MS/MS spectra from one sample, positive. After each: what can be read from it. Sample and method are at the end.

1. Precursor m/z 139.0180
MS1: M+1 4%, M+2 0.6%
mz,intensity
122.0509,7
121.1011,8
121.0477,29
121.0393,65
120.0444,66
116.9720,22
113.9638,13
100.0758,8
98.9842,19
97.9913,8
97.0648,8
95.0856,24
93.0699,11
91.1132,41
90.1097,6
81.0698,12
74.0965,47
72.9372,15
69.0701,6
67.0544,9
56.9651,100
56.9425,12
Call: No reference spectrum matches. No formula scored well. Eluted at 7.2 min. Energy setting: 40.

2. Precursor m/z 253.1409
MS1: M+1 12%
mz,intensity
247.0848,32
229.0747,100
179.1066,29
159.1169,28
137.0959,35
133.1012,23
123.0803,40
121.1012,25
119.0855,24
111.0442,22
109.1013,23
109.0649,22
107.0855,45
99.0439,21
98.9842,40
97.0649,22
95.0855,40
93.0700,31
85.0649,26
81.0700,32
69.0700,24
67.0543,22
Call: Ion formula probably C12H22NaO4+. This spectrum alone may not be enough to confirm it. Estimated probability 0.79. Eluted at 7.2 min. Energy setting: 40.
Fragment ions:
67.0543 C5H7+
69.0700 C5H9+
81.0700 C6H9+
85.0649 C5H9O+
93.0700 C7H9+
95.0855 C7H11+
97.0649 C6H9O+
99.0439 C5H7O2+
107.0855 C8H11+
109.0649 C7H9O+
109.1013 C8H13+
111.0442 C6H7O2+
119.0855 C9H11+
121.1012 C9H13+
123.0803 C8H11O+
133.1012 C10H13+
137.0959 C9H13O+
159.1169 C12H15+
179.1066 C11H15O2+

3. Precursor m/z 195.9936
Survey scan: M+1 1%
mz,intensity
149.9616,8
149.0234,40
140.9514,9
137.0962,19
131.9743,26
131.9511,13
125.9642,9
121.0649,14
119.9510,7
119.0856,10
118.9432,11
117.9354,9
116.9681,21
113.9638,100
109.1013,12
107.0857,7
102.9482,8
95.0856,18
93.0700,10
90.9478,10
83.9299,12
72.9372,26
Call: Reads as inorganic or metal-containing ion. This scan alone may not settle the call. Estimated probability 0.78. Eluted at 7.3 min. Energy setting: 40.

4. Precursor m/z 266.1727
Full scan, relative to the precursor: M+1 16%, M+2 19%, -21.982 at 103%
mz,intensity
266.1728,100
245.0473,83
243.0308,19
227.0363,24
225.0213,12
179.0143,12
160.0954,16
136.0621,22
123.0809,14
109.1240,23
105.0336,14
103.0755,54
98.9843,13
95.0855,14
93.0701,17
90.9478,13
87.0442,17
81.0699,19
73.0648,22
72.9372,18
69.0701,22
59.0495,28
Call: Ion formula C13H25NNaO3+; adduct and structure open. This ion alone may not settle the call. Estimated probability 0.98. Eluted at 7.3 min. Energy setting: 40.
Fragment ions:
59.0495 C3H7O+
69.0701 C5H9+
73.0648 C4H9O+
81.0699 C6H9+
87.0442 C4H7O2+
93.0701 C7H9+
95.0855 C7H11+
103.0755 C5H11O2+
105.0336 C7H5O+
123.0809 C8H11O+
266.1728 C13H25NNaO3+ precursor

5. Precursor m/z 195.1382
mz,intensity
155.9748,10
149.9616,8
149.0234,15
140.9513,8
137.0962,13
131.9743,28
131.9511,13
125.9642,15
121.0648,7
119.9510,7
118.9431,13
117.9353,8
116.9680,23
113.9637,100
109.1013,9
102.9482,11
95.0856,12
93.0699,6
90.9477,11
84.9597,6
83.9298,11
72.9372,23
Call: C12H19O2+; most likely C12H18O2 as [M+H]+. No structure assigned. Much of the strong signal is not assigned to this ion. The spectrum may be mixed. Eluted at 7.3 min. Energy setting: 40.

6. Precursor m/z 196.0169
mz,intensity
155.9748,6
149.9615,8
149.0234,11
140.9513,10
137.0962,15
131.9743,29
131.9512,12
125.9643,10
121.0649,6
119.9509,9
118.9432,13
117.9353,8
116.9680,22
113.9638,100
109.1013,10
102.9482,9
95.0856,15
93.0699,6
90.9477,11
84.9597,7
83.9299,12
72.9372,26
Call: Reads as inorganic or metal-containing ion. Estimated probability 0.65. The spectrum may be mixed. Eluted at 7.3 min. Energy setting: 40.

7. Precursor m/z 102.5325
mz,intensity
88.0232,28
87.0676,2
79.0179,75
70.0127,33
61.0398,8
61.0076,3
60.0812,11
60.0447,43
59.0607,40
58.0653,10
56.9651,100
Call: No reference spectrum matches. No formula scored well. The spectrum may be mixed. Eluted at 7.3 min. Energy setting: 40.

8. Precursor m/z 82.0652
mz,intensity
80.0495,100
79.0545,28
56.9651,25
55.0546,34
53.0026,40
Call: Ion formula C5H8N+; adduct and structure open. The spectrum may be mixed. Eluted at 7.3 min. Energy setting: 40.

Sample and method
Organism: Caenorhabditis elegans
Treatment: heat shock
Extract: Unfractionated
Method: positive mode
Dataset: Heatshock response of C. elegans using IROA (II)
